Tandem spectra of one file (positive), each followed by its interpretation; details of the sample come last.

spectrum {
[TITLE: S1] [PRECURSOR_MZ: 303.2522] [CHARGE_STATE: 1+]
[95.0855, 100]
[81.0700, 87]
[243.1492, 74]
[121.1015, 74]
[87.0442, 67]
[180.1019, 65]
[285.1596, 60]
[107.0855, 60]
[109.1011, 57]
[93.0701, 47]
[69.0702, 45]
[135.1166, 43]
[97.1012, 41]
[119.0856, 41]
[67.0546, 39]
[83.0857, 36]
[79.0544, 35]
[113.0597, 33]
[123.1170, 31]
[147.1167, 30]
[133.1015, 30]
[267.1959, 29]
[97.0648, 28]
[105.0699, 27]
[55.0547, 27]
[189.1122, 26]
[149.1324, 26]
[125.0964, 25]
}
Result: Likely formula C17H34O4 ([M+H]+, ion C17H35O4+). tR 5.0 min.
Peak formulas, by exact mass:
  55.0547 = C4H7+
  67.0546 = C5H7+
  69.0702 = C5H9+
  79.0544 = C6H7+
  81.0700 = C6H9+
  83.0857 = C6H11+
  87.0442 = C4H7O2+
  93.0701 = C7H9+
  95.0855 = C7H11+
  97.0648 = C6H9O+
  97.1012 = C7H13+
  105.0699 = C8H9+
  107.0855 = C8H11+
  109.1011 = C8H13+
  113.0597 = C6H9O2+
  119.0856 = C9H11+
  121.1015 = C9H13+
  123.1170 = C9H15+
  125.0964 = C8H13O+
  133.1015 = C10H13+
  135.1166 = C10H15+
  147.1167 = C11H15+
  149.1324 = C11H17+
  189.1122 = C9H17O4+

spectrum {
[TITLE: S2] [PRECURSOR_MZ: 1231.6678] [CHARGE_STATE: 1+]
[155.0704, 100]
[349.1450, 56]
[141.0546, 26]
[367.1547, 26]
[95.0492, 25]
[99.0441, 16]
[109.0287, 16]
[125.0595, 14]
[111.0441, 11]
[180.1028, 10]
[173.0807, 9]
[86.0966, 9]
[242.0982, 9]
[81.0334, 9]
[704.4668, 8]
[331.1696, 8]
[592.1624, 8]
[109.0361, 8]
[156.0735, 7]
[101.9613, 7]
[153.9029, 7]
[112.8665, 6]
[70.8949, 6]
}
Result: By mass alone: 109.0287 C6H5O2+, 86.0966 C5H12N+. tR 5.2 min.

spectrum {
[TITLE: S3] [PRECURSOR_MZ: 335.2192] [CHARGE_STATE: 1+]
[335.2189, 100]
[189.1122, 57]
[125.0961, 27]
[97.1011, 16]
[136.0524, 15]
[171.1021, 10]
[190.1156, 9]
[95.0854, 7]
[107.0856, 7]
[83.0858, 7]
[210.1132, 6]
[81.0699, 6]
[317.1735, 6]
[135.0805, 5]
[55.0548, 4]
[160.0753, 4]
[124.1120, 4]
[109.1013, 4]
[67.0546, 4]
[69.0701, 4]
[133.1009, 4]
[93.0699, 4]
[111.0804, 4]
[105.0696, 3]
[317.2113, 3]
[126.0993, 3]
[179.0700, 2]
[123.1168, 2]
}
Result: Formula candidates: C15H31N2O6+, score 0.48; C18H32NaO4+, score 0.10. By mass alone: 171.1021 C9H15O3+, 133.1009 C10H13+, 124.1120 C8H14N+, 109.1013 C8H13+, 107.0856 C8H11+, 105.0696 C8H9+, 97.1011 C7H13+, 95.0854 C7H11+, 93.0699 C7H9+, 83.0858 C6H11+, 81.0699 C6H9+, 69.0701 C5H9+, 67.0546 C5H7+, 55.0548 C4H7+. tR 5.3 min.

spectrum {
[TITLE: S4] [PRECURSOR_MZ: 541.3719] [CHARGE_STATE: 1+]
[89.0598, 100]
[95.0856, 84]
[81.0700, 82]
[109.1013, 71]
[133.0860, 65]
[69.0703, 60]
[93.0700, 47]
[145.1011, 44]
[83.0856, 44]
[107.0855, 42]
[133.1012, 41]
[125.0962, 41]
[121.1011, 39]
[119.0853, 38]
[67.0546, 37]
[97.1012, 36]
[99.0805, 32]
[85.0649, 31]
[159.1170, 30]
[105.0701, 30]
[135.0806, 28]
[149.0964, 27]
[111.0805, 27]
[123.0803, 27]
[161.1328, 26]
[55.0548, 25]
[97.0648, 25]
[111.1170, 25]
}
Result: Best ion formula, uncertain: C30H53O8+. tR 5.2 min.
Peak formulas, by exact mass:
  55.0548 = C4H7+
  67.0546 = C5H7+
  69.0703 = C5H9+
  81.0700 = C6H9+
  83.0856 = C6H11+
  85.0649 = C5H9O+
  93.0700 = C7H9+
  95.0856 = C7H11+
  97.0648 = C6H9O+
  97.1012 = C7H13+
  99.0805 = C6H11O+
  105.0701 = C8H9+
  107.0855 = C8H11+
  109.1013 = C8H13+
  111.0805 = C7H11O+
  111.1170 = C8H15+
  119.0853 = C9H11+
  121.1011 = C9H13+
  123.0803 = C8H11O+
  125.0962 = C8H13O+
  133.1012 = C10H13+
  135.0806 = C9H11O+
  145.1011 = C11H13+
  149.0964 = C10H13O+
  159.1170 = C12H15+
  161.1328 = C12H17+

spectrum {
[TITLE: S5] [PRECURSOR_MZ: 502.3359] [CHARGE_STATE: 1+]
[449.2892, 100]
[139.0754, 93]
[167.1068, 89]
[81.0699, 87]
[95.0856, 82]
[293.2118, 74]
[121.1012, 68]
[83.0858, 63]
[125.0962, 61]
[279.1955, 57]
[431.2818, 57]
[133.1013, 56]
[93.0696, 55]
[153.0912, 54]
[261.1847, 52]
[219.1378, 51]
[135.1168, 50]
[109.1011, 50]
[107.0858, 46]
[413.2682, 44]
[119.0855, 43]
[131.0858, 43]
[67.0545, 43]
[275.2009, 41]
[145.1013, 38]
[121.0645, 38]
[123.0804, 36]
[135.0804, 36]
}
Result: Best ion formula, uncertain: C26H48NO8+. tR 5.3 min.
Chance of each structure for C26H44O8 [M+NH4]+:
  C=C1C(OC2OC(CO)C(O)C(O)C2O)CC2C(C)(C)C(O)CCC2(C)C1CCC(C)=CCO (43%)
  something else (57%)
Peak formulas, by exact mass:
  67.0545 = C5H7+
  81.0699 = C6H9+
  83.0858 = C6H11+
  93.0696 = C7H9+
  95.0856 = C7H11+
  107.0858 = C8H11+
  109.1011 = C8H13+
  119.0855 = C9H11+
  121.0645 = C8H9O+
  121.1012 = C9H13+
  123.0804 = C8H11O+
  125.0962 = C8H13O+
  131.0858 = C10H11+
  133.1013 = C10H13+
  135.0804 = C9H11O+
  135.1168 = C10H15+
  139.0754 = C8H11O2+
  145.1013 = C11H13+
  153.0912 = C9H13O2+
  167.1068 = C10H15O2+
  219.1378 = C14H19O2+
  261.1847 = C17H25O2+
  275.2009 = C18H27O2+
  279.1955 = C17H27O3+
  293.2118 = C18H29O3+
  413.2682 = C26H37O4+ loss of H11NO4
  431.2818 = C26H39O5+ loss of H9NO3
  449.2892 = C26H41O6+ loss of 2 H2O + NH3

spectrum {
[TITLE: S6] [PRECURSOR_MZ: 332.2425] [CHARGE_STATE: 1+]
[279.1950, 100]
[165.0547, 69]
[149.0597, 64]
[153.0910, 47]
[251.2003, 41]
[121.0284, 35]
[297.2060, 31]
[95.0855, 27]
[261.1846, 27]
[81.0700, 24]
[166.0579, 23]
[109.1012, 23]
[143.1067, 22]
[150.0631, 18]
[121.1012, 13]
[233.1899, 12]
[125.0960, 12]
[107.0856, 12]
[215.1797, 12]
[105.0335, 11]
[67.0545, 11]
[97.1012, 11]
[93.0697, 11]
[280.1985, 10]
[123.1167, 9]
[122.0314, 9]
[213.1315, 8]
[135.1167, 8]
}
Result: Tentatively 5-oxoheptadecanedioic acid, O=C(O)CCCCCCCCCCCC(=O)CCCC(=O)O or a related isomer (C17H30O5, [M+NH4]+). Likely class: Fatty Acyls. tR 4.9 min.
Chance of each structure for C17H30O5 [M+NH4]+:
  9-oxoheptadecanedioic acid, O=C(O)CCCCCCCC(=O)CCCCCCCC(=O)O (30%)
  5-oxoheptadecanedioic acid, O=C(O)CCCCCCCCCCCC(=O)CCCC(=O)O (4%)
  6-oxoheptadecanedioic acid, O=C(O)CCCCCCCCCCC(=O)CCCCC(=O)O (3%)
  something else (63%)
Peak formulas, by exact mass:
  67.0545 = C5H7+
  81.0700 = C6H9+
  93.0697 = C7H9+
  95.0855 = C7H11+
  97.1012 = C7H13+
  105.0335 = C7H5O+
  107.0856 = C8H11+
  109.1012 = C8H13+
  121.0284 = C7H5O2+
  121.1012 = C9H13+
  123.1167 = C9H15+
  125.0960 = C8H13O+
  135.1167 = C10H15+
  143.1067 = C8H15O2+
  149.0597 = C9H9O2+
  153.0910 = C9H13O2+
  165.0547 = C9H9O3+
  215.1797 = C16H23+
  233.1899 = C16H25O+ loss of CH9NO4
  251.2003 = C16H27O2+ loss of CH7NO3
  261.1846 = C17H25O2+ loss of H9NO3
  279.1950 = C17H27O3+ loss of 2 H2O + NH3
  297.2060 = C17H29O4+ loss of H2O + NH3

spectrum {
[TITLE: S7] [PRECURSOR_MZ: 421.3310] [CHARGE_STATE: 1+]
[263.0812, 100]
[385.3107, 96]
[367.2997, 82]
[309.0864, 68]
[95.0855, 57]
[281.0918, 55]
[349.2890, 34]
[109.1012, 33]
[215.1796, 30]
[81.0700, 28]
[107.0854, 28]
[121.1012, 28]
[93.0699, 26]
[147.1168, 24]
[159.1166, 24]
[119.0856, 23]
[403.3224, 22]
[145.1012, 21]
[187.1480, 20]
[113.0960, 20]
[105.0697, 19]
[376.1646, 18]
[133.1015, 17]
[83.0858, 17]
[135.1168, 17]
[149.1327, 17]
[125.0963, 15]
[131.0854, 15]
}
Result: Composition C26H45O4+; not identified further. Likely class: Steroids and steroid derivatives. tR 5.2 min.
Peak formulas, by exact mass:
  81.0700 = C6H9+
  83.0858 = C6H11+
  93.0699 = C7H9+
  95.0855 = C7H11+
  105.0697 = C8H9+
  107.0854 = C8H11+
  109.1012 = C8H13+
  113.0960 = C7H13O+
  119.0856 = C9H11+
  121.1012 = C9H13+
  125.0963 = C8H13O+
  131.0854 = C10H11+
  133.1015 = C10H13+
  135.1168 = C10H15+
  145.1012 = C11H13+
  147.1168 = C11H15+
  149.1327 = C11H17+
  159.1166 = C12H15+
  187.1480 = C14H19+
  215.1796 = C16H23+
  349.2890 = C26H37+ loss of H8O4
  367.2997 = C26H39O+ loss of 3 H2O
  385.3107 = C26H41O2+ loss of 2 H2O
  403.3224 = C26H43O3+ loss of H2O

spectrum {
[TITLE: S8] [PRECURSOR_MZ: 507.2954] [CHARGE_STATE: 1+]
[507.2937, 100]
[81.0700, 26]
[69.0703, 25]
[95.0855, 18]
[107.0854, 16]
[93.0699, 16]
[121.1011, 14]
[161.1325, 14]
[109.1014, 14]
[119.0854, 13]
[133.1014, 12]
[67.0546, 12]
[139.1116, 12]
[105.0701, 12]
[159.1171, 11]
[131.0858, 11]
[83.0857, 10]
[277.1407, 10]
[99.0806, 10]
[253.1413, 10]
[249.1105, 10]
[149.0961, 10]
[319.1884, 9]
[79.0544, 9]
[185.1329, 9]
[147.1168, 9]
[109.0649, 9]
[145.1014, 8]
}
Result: By mass alone: 161.1325 C12H17+, 159.1171 C12H15+, 147.1168 C11H15+, 145.1014 C11H13+, 133.1014 C10H13+, 131.0858 C10H11+, 121.1011 C9H13+, 119.0854 C9H11+, 109.1014 C8H13+, 109.0649 C7H9O+, 107.0854 C8H11+, 105.0701 C8H9+, 99.0806 C6H11O+, 95.0855 C7H11+, 93.0699 C7H9+, 83.0857 C6H11+, 81.0700 C6H9+, 79.0544 C6H7+, 69.0703 C5H9+, 67.0546 C5H7+. tR 5.3 min.

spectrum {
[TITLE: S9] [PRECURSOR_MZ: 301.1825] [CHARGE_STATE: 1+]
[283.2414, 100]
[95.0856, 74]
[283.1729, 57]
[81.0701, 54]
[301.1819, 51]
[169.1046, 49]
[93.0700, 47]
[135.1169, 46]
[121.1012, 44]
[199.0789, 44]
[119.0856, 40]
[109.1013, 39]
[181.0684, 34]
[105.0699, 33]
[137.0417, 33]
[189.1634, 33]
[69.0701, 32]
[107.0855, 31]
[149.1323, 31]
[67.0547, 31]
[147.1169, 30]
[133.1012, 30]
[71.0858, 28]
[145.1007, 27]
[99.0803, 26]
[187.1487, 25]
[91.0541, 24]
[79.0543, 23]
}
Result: Losses from the precursor: H2O to 283.1729. By mass alone: 149.1323 C11H17+, 135.1169 C10H15+, 121.1012 C9H13+, 109.1013 C8H13+, 107.0855 C8H11+, 95.0856 C7H11+, 93.0700 C7H9+, 91.0541 C7H7+, 81.0701 C6H9+, 79.0543 C6H7+, 71.0858 C5H11+, 69.0701 C5H9+, 67.0547 C5H7+. tR 5.2 min.

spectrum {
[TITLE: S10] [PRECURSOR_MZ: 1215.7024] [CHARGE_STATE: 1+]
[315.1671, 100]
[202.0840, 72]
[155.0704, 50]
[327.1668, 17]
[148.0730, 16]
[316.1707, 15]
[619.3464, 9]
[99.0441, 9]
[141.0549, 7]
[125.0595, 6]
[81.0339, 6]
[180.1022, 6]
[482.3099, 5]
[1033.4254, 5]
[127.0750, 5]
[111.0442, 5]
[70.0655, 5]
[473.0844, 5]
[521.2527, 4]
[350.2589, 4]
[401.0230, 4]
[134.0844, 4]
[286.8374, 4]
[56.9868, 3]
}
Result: Best ion formula, uncertain: C66H96N8NaO12+. Likely class: Tetrapyrroles and derivatives. tR 5.2 min.
Chance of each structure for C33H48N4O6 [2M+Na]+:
  Stercobilinogen, CCC1C(=O)NC(Cc2[nH]c(Cc3[nH]c(CC4NC(=O)C(C)C4CC)c(C)c3CCC(=O)O)c(CCC(=O)O)c2C)C1C (30%)
  something else (70%)
Peak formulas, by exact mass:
  70.0655 = C4H8N+
  81.0339 = C5H5O+
  99.0441 = C5H7O2+
  111.0442 = C6H7O2+
  125.0595 = C7H9O2+
  127.0750 = C7H11O2+
  141.0549 = C7H9O3+
  148.0730 = C7H11NNaO+
  155.0704 = C8H11O3+
  180.1022 = C10H14NO2+

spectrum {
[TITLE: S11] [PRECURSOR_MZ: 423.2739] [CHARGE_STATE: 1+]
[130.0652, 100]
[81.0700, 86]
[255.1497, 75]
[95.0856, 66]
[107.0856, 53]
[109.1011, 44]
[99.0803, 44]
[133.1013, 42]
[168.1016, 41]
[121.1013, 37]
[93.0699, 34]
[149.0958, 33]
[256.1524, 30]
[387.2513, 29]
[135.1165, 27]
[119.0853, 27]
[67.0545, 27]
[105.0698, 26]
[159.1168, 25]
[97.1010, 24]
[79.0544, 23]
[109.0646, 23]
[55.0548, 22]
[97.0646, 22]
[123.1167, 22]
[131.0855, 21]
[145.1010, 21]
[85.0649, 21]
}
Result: By mass alone: 159.1168 C12H15+, 145.1010 C11H13+, 135.1165 C10H15+, 133.1013 C10H13+, 131.0855 C10H11+, 130.0652 C9H8N+, 123.1167 C9H15+, 121.1013 C9H13+, 119.0853 C9H11+, 109.1011 C8H13+, 107.0856 C8H11+, 105.0698 C8H9+, 97.1010 C7H13+, 95.0856 C7H11+, 93.0699 C7H9+, 85.0649 C5H9O+, 81.0700 C6H9+, 79.0544 C6H7+, 67.0545 C5H7+, 55.0548 C4H7+. tR 5.0 min.

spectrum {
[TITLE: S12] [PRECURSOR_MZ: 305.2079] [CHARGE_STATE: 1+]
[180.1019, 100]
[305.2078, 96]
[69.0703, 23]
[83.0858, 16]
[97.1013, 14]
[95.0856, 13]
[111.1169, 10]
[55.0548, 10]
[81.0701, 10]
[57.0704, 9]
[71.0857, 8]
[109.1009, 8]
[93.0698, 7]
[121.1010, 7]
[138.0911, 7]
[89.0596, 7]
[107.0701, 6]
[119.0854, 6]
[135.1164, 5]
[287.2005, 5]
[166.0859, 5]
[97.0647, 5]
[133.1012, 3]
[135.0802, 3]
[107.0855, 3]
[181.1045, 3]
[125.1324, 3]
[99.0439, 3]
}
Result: Composition C17H30NaO3+; not identified further. Another ion of the same compound would help confirm this. tR 5.3 min.

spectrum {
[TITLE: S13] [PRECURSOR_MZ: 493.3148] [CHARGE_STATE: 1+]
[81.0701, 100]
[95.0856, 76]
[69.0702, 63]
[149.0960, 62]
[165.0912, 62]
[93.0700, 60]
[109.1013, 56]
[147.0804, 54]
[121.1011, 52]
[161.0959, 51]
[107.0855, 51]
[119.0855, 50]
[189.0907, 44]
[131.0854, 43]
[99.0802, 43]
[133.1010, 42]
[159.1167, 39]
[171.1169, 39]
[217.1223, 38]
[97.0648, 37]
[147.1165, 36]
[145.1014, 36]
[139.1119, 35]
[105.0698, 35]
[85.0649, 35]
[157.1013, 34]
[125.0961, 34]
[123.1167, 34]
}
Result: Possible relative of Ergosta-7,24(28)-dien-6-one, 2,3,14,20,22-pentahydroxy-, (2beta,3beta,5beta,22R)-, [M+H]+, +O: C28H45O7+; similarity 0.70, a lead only. Formula candidates: C28H45O7+, score 0.89. Under C28H45O7+: assigned ions: 217.1223 C14H17O2+, 189.0907 C12H13O2+, 171.1169 C13H15+, 165.0912 C10H13O2+, 161.0959 C11H13O+, 159.1167 C12H15+, 157.1013 C12H13+, 149.0960 C10H13O+, 147.1165 C11H15+, 147.0804 C10H11O+, 145.1014 C11H13+, 139.1119 C9H15O+, 133.1010 C10H13+, 131.0854 C10H11+, 125.0961 C8H13O+, 123.1167 C9H15+, 121.1011 C9H13+, 119.0855 C9H11+, 109.1013 C8H13+, 107.0855 C8H11+, 105.0698 C8H9+, 99.0802 C6H11O+, 97.0648 C6H9O+, 95.0856 C7H11+, 93.0700 C7H9+, 85.0649 C5H9O+, 81.0701 C6H9+, 69.0702 C5H9+. tR 5.0 min.

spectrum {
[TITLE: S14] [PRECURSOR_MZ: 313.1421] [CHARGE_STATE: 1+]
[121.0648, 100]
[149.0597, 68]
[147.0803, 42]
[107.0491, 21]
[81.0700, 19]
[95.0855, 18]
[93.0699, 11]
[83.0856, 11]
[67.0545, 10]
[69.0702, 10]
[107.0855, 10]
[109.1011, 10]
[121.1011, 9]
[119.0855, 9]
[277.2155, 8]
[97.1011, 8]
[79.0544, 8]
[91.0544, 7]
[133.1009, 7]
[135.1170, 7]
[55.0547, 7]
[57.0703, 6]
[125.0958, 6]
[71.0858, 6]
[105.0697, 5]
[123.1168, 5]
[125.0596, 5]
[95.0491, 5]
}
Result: Likely formula C19H20O4 ([M+H]+, ion C19H21O4+). tR 5.2 min.
Chance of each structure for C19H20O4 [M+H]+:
  O=C(CCc1cccc(O)c1)CC(=O)CCc1cccc(O)c1 (in silico) (16%)
  something else (84%)
Peak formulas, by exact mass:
  55.0547 = C4H7+
  57.0703 = C4H9+
  67.0545 = C5H7+
  69.0702 = C5H9+
  71.0858 = C5H11+
  79.0544 = C6H7+
  81.0700 = C6H9+
  83.0856 = C6H11+
  91.0544 = C7H7+
  93.0699 = C7H9+
  95.0491 = C6H7O+
  95.0855 = C7H11+
  97.1011 = C7H13+
  105.0697 = C8H9+
  107.0491 = C7H7O+
  107.0855 = C8H11+
  109.1011 = C8H13+
  119.0855 = C9H11+
  121.0648 = C8H9O+
  121.1011 = C9H13+
  123.1168 = C9H15+
  125.0596 = C7H9O2+
  125.0958 = C8H13O+
  133.1009 = C10H13+
  135.1170 = C10H15+
  147.0803 = C10H11O+
  149.0597 = C9H9O2+

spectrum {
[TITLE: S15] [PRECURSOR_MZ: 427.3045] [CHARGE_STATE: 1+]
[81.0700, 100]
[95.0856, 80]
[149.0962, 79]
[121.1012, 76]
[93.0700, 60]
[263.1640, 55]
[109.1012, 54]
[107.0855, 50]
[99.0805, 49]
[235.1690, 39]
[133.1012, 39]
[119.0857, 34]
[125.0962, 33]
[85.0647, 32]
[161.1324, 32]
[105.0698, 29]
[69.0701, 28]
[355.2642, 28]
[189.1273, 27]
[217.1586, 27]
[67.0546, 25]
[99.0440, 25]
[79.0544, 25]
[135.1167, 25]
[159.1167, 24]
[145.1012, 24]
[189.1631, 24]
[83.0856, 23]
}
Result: Best ion formula, uncertain: C24H43O6+. This spectrum alone may not be enough to confirm it. tR 5.3 min.
Peak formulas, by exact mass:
  67.0546 = C5H7+
  69.0701 = C5H9+
  79.0544 = C6H7+
  81.0700 = C6H9+
  83.0856 = C6H11+
  85.0647 = C5H9O+
  93.0700 = C7H9+
  95.0856 = C7H11+
  99.0440 = C5H7O2+
  99.0805 = C6H11O+
  105.0698 = C8H9+
  107.0855 = C8H11+
  109.1012 = C8H13+
  119.0857 = C9H11+
  121.1012 = C9H13+
  125.0962 = C8H13O+
  133.1012 = C10H13+
  135.1167 = C10H15+
  145.1012 = C11H13+
  149.0962 = C10H13O+
  159.1167 = C12H15+
  161.1324 = C12H17+
  189.1273 = C13H17O+
  189.1631 = C14H21+
  217.1586 = C15H21O+
  235.1690 = C15H23O2+
  355.2642 = C24H35O2+ loss of H8O4

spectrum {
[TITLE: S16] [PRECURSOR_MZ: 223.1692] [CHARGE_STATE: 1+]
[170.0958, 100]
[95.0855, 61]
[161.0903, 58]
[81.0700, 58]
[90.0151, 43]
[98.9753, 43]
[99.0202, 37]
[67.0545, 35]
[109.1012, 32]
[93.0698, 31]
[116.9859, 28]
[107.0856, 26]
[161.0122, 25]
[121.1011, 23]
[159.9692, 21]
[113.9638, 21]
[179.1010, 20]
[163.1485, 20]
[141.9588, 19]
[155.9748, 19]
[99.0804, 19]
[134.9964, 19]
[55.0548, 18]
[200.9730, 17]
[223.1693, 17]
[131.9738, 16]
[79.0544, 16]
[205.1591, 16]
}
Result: Composition C14H23O2+; not identified further. Some main peaks are unassigned, so the spectrum may be mixed. tR 5.3 min.

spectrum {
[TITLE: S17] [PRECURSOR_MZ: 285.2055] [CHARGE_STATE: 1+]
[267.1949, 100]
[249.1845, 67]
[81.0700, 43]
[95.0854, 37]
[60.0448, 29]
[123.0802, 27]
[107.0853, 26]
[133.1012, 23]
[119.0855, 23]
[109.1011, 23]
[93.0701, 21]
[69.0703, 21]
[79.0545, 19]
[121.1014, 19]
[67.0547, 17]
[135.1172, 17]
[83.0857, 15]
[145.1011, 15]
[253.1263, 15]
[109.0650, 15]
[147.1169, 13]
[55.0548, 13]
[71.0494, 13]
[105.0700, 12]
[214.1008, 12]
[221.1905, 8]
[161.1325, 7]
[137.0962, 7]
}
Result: Likely formula C16H28O4 ([M+H]+, ion C16H29O4+). tR 5.2 min.
Peak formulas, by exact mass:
  55.0548 = C4H7+
  67.0547 = C5H7+
  69.0703 = C5H9+
  71.0494 = C4H7O+
  79.0545 = C6H7+
  81.0700 = C6H9+
  83.0857 = C6H11+
  93.0701 = C7H9+
  95.0854 = C7H11+
  105.0700 = C8H9+
  107.0853 = C8H11+
  109.0650 = C7H9O+
  109.1011 = C8H13+
  119.0855 = C9H11+
  121.1014 = C9H13+
  123.0802 = C8H11O+
  133.1012 = C10H13+
  135.1172 = C10H15+
  137.0962 = C9H13O+
  145.1011 = C11H13+
  147.1169 = C11H15+
  221.1905 = C15H25O+ loss of CH2O2 + H2O
  249.1845 = C16H25O2+ loss of 2 H2O
  267.1949 = C16H27O3+ loss of H2O

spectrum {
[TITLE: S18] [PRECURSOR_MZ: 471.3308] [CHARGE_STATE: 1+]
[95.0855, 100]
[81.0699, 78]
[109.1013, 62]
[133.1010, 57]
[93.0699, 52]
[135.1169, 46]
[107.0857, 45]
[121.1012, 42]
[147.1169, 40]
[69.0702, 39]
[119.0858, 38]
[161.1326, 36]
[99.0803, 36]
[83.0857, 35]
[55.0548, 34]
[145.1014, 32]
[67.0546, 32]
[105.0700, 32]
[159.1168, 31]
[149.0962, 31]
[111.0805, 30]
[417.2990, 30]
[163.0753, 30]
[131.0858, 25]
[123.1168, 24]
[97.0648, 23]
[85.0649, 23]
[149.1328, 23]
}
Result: Formula candidates: C26H47O7+, score 0.76. If right, neutral C26H46O7, [M+H]+. Under C26H47O7+: assigned ions: 417.2990 C26H41O4+, 163.0753 C10H11O2+, 161.1326 C12H17+, 159.1168 C12H15+, 149.1328 C11H17+, 149.0962 C10H13O+, 147.1169 C11H15+, 145.1014 C11H13+, 135.1169 C10H15+, 133.1010 C10H13+, 131.0858 C10H11+, 123.1168 C9H15+, 121.1012 C9H13+, 119.0858 C9H11+, 111.0805 C7H11O+, 109.1013 C8H13+, 107.0857 C8H11+, 105.0700 C8H9+, 99.0803 C6H11O+, 97.0648 C6H9O+, 95.0855 C7H11+, 93.0699 C7H9+, 85.0649 C5H9O+, 83.0857 C6H11+, 81.0699 C6H9+, 69.0702 C5H9+, 67.0546 C5H7+, 55.0548 C4H7+. Losses from the precursor: 3 H2O to 417.2990. tR 5.3 min.

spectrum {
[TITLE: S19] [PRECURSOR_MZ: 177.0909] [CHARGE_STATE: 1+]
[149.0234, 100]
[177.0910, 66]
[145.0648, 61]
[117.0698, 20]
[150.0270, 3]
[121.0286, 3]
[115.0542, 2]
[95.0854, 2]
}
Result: Composition C11H13O2+; not identified further. tR 5.0 min.

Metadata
Species: Homo sapiens
Instrument: Q Exactive
Method: C18 RP-UHPLC Q Exactive positive
Material: feces
Dose: 20 mg feces
Dataset: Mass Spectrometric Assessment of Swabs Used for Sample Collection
